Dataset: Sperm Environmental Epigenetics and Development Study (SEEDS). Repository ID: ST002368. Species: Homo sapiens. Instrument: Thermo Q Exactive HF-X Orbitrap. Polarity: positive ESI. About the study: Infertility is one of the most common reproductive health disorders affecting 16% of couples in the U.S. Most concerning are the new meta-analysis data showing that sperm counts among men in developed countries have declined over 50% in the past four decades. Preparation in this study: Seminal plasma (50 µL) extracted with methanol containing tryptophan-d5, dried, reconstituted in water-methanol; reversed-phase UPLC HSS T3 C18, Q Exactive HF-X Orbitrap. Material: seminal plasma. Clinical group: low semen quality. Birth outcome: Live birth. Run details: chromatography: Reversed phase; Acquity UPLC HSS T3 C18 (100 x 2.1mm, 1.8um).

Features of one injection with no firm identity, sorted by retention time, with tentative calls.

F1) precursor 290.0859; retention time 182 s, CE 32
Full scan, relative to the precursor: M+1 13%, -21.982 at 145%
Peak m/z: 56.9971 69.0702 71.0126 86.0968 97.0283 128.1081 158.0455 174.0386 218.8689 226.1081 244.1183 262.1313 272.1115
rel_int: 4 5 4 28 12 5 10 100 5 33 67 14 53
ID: The ion is C10H13N5NaO4+. This ion alone may not settle the call.

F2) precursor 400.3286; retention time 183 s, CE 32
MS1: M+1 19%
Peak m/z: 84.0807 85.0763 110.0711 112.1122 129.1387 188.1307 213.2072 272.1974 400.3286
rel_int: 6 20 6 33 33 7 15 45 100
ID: Ranked ion formulas (unconfirmed): C20H42N5O3+, score 0.10. Fragments with one fitting formula: 129.1387 C7H17N2+, 112.1122 C7H14N+, 110.0711 C5H8N3+, 85.0763 C4H9N2+, 84.0807 C5H10N+.

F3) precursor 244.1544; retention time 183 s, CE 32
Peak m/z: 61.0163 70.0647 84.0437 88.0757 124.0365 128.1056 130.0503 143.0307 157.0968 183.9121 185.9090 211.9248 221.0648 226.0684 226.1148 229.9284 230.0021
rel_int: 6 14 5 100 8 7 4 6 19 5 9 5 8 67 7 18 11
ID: Ion formula probably C12H22NO4+. The spectrum may be mixed.

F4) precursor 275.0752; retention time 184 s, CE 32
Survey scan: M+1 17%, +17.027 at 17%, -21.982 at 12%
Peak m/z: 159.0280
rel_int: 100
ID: C10H12N4NaO4+; most likely C10H12N4O4 as [M+Na]+. No structure assigned. (p = 0.73).
Structure candidates for C10H12N4O4 [M+Na]+, most likely first: 48% Deoxyinosine, O=c1[nH]cnc2c1ncn2C1CC(O)C(CO)O1; 3% O=c1[nH]cnc2c1ncn2C1OC(CO)CC1O; 49% not listed
Peak assignments: m/z 159.0280 C5H4N4NaO+

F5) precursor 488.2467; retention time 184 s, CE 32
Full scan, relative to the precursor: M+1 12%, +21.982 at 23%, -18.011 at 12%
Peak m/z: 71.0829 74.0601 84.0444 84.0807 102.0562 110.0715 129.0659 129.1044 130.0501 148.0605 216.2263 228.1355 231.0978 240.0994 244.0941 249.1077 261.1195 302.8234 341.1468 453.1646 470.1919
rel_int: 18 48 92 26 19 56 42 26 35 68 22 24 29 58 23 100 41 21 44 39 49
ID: C19H34N7O8+; most likely C19H33N7O8 as [M+H]+. No structure assigned. This scan alone may not settle the call. (p = 0.93).
Peak assignments: m/z 74.0601 C3H8NO+; m/z 84.0444 C4H6NO+; m/z 84.0807 C5H10N+; m/z 110.0715 C5H8N3+; m/z 129.0659 C5H9N2O2+; m/z 130.0501 C5H8NO3+; m/z 148.0605 C5H10NO4+; m/z 231.0978 C9H15N2O5+; m/z 240.0994 C11H10N7+; m/z 249.1077 C9H17N2O6+; m/z 261.1195 C9H17N4O5+; m/z 341.1468 C14H21N4O6+

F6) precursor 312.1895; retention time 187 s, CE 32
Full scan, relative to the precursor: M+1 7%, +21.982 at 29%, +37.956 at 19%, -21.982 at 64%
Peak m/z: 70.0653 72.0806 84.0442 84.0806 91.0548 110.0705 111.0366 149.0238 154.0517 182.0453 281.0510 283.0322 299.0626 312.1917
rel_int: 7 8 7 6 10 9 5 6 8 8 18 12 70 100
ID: Fragments with one fitting formula: 91.0548 C7H7+, 84.0806 C5H10N+, 84.0442 C4H6NO+, 72.0806 C4H10N+, 70.0653 C4H8N+.

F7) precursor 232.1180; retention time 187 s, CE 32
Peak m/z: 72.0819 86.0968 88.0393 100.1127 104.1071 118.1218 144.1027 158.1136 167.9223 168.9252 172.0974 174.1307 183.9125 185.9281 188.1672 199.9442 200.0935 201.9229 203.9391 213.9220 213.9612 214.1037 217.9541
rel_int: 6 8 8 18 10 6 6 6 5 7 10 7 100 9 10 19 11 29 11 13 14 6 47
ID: Ion formula probably C10H18NO5+. The call may need more than this one scan. Much of the strong signal is not assigned to this ion. The spectrum may be mixed.

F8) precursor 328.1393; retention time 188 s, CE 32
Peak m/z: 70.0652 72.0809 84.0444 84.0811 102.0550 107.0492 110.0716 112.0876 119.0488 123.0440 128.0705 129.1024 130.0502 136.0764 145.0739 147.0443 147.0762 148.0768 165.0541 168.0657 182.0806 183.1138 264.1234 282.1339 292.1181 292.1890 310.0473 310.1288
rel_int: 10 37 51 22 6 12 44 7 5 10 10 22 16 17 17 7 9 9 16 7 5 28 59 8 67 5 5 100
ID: C15H22NO7+; most likely C15H21NO7 as [M+H]+. No structure assigned. (p = 0.84) The spectrum may be mixed.
Peak assignments: m/z 70.0652 C4H8N+; m/z 72.0809 C4H10N+; m/z 84.0444 C4H6NO+; m/z 84.0811 C5H10N+; m/z 102.0550 C4H8NO2+; m/z 107.0492 C7H7O+; m/z 119.0488 C8H7O+; m/z 123.0440 C7H7O2+; m/z 128.0705 C6H10NO2+; m/z 130.0502 C5H8NO3+; m/z 136.0764 C8H10NO+; m/z 147.0443 C9H7O2+; m/z 148.0768 C9H10NO+; m/z 165.0541 C9H9O3+; m/z 168.0657 C8H10NO3+; m/z 182.0806 C9H12NO3+; m/z 264.1234 C14H18NO4+ (loss of CH2O2 + H2O); m/z 282.1339 C14H20NO5+ (loss of CH2O2); m/z 292.1181 C15H18NO5+ (loss of 2 H2O); m/z 310.1288 C15H20NO6+ (loss of H2O)

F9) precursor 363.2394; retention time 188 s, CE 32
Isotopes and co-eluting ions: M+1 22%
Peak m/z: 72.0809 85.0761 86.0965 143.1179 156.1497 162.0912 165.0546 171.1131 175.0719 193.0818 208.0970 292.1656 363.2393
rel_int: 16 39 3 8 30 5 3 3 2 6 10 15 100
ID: Ranked ion formulas (unconfirmed): C19H31N4O3+, score 0.77. If right, neutral C19H30N4O3, [M+H]+. If C19H31N4O3+: peaks explained: 292.1656 C15H22N3O3+, 208.0970 C11H14NO3+, 171.1131 C8H15N2O2+, 165.0546 C9H9O3+, 162.0912 C10H12NO+, 156.1497 C8H18N3+, 143.1179 C7H15N2O+, 86.0965 C5H12N+, 85.0761 C4H9N2+, 72.0809 C4H10N+.

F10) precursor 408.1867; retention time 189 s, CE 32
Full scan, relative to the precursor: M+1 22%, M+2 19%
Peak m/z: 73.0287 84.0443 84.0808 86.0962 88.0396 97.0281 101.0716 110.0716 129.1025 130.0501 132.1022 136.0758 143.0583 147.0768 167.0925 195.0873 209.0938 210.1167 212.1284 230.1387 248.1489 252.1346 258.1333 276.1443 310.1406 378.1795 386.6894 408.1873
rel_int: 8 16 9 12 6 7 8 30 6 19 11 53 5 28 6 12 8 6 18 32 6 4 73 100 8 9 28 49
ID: Ion formula probably C17H30NO10+. (p = 0.60).
Peak assignments: m/z 73.0287 C3H5O2+; m/z 84.0443 C4H6NO+; m/z 84.0808 C5H10N+; m/z 86.0962 C5H12N+; m/z 88.0396 C3H6NO2+; m/z 97.0281 C5H5O2+; m/z 130.0501 C5H8NO3+; m/z 132.1022 C6H14NO2+; m/z 136.0758 C8H10NO+; m/z 167.0925 C6H15O5+; m/z 195.0873 C7H15O6+; m/z 212.1284 C11H18NO3+; m/z 230.1387 C11H20NO4+; m/z 248.1489 C11H22NO5+; m/z 258.1333 C12H20NO5+; m/z 276.1443 C12H22NO6+; m/z 408.1873 precursor

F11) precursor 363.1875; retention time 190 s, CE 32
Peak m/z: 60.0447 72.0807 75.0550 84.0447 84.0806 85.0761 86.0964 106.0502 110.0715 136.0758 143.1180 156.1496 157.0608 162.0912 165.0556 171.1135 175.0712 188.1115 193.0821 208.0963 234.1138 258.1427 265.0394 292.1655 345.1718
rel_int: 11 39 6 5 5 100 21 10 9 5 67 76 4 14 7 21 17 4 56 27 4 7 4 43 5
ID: Ion formula probably C14H27N4O7+. This ion alone may not settle the call. (p = 0.87) The spectrum may be mixed.
Peak assignments: m/z 60.0447 C2H6NO+; m/z 72.0807 C4H10N+; m/z 75.0550 C2H7N2O+; m/z 84.0447 C4H6NO+; m/z 84.0806 C5H10N+; m/z 85.0761 C4H9N2+; m/z 86.0964 C5H12N+; m/z 106.0502 C3H8NO3+; m/z 110.0715 C5H8N3+; m/z 136.0758 C8H10NO+; m/z 143.1180 C7H15N2O+; m/z 156.1496 C8H18N3+; m/z 157.0608 C6H9N2O3+; m/z 162.0912 C10H12NO+; m/z 165.0556 C9H9O3+; m/z 171.1135 C8H15N2O2+; m/z 175.0712 C6H11N2O4+; m/z 193.0821 C6H13N2O5+; m/z 208.0963 C11H14NO3+

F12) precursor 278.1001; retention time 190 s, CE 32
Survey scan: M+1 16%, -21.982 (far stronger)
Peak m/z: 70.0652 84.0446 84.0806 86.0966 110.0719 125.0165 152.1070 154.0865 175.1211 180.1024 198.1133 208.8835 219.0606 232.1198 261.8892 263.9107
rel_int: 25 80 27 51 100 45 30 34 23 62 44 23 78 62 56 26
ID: [M+Na]+ of C12H17NO5; best candidate, uncertain: 2-furoylcarnitine, C[N+](C)(C)CC(CC(=O)[O-])OC(=O)c1ccco1. This ion alone may not settle the call. (p = 0.60).
Peak assignments: m/z 70.0652 C4H8N+; m/z 84.0446 C4H6NO+; m/z 84.0806 C5H10N+; m/z 86.0966 C5H12N+; m/z 152.1070 C9H14NO+; m/z 154.0865 C8H12NO2+; m/z 180.1024 C10H14NO2+ (loss of C2H3NaO3); m/z 198.1133 C10H16NO3+ (loss of C2HNaO2)

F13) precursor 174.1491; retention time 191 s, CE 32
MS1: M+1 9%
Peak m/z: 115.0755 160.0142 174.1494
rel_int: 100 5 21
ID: [M]+ of C9H20NO2; best candidate, uncertain: Butyrylcholine, CCCC(=O)OCC[N+](C)(C)C. Class: Organonitrogen compounds. (p = 0.56).
Structure candidates for C9H20NO2 [M]+, most likely first: 56% Butyrylcholine, CCCC(=O)OCC[N+](C)(C)C; 16% trimethyl-[2-(2-methylpropanoyloxy)ethyl]azanium, CC(C)C(=O)OCC[N+](C)(C)C; 28% not listed
Peak assignments: m/z 115.0755 C6H11O2+ (loss of C3H9N); m/z 174.1494 precursor

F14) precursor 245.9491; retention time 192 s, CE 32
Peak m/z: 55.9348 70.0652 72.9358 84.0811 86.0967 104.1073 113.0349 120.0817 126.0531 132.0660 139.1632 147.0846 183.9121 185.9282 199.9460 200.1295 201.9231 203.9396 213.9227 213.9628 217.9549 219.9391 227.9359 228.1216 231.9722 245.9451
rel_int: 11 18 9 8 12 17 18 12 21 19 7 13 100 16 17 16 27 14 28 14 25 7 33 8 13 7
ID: Reads as inorganic or metal-containing ion. (p = 0.80) The spectrum may be mixed.

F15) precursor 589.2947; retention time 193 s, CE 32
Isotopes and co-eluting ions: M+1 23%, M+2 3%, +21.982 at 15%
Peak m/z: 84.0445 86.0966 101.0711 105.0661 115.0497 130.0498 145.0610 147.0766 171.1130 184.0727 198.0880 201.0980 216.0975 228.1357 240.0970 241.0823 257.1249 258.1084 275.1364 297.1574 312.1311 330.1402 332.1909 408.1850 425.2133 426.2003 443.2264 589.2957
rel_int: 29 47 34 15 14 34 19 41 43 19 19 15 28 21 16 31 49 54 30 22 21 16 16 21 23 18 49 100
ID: Ranked ion formulas (unconfirmed): C23H41N8O10+, score 0.23. Fragments with one fitting formula: 171.1130 C8H15N2O2+, 147.0766 C5H11N2O3+, 145.0610 C5H9N2O3+, 130.0498 C5H8NO3+, 105.0661 C3H9N2O2+, 101.0711 C4H9N2O+, 86.0966 C5H12N+, 84.0445 C4H6NO+. Often a marker: 84.0445 (glutamate or glutamine fragment); isomers are possible.

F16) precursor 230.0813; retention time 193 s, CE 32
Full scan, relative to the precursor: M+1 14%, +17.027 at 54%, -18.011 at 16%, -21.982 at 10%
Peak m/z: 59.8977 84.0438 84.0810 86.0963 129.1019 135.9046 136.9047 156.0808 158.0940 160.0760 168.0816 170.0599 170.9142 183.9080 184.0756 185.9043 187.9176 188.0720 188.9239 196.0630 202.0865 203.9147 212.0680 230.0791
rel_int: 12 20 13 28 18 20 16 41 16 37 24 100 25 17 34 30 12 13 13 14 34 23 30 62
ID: Ranked ion formulas (unconfirmed): C13H12NO3+, score 0.93. If right, neutral C13H11NO3, [M+H]+. If C13H12NO3+: fragment formulas: 202.0865 C12H12NO2+, 184.0756 C12H10NO+, 170.0599 C11H8NO+, 168.0816 C12H10N+, 160.0760 C10H10NO+, 156.0808 C11H10N+, 84.0438 C4H6NO+. Precursor loses CO to 202.0865, CH2O2 to 184.0756, C2H4O2 to 170.0599, C2H2O3 to 156.0808.

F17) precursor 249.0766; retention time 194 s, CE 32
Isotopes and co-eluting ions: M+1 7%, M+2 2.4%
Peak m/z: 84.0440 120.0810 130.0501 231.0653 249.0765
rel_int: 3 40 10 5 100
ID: Precursor loses H2O to 231.0653. Fragments with one fitting formula: 130.0501 C5H8NO3+, 84.0440 C4H6NO+.

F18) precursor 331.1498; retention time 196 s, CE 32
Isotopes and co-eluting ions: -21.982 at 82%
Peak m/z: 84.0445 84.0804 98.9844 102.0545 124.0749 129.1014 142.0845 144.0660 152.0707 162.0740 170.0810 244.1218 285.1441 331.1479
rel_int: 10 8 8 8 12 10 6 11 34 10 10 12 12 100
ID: Precursor loses CH2O2 to 285.1441. Fragments with one fitting formula: 170.0810 C8H12NO3+, 152.0707 C8H10NO2+, 144.0660 C6H10NO3+, 102.0545 C4H8NO2+, 84.0804 C5H10N+, 84.0445 C4H6NO+. Often a marker: 84.0804 (lysine or pipecolate immonium), 84.0445 (glutamate or glutamine fragment); isomers are possible.

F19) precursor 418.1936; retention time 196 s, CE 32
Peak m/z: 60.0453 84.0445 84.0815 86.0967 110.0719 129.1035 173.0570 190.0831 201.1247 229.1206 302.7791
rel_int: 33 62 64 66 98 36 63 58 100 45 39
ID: C16H28N5O8+; most likely C16H27N5O8 as [M+H]+. No structure assigned. Class: Polypeptides. (p = 0.96) The spectrum may be mixed.
Peak assignments: m/z 60.0453 C2H6NO+; m/z 84.0445 C4H6NO+; m/z 84.0815 C5H10N+; m/z 86.0967 C5H12N+; m/z 110.0719 C5H8N3+; m/z 190.0831 C6H12N3O4+; m/z 229.1206 C13H15N3O+•
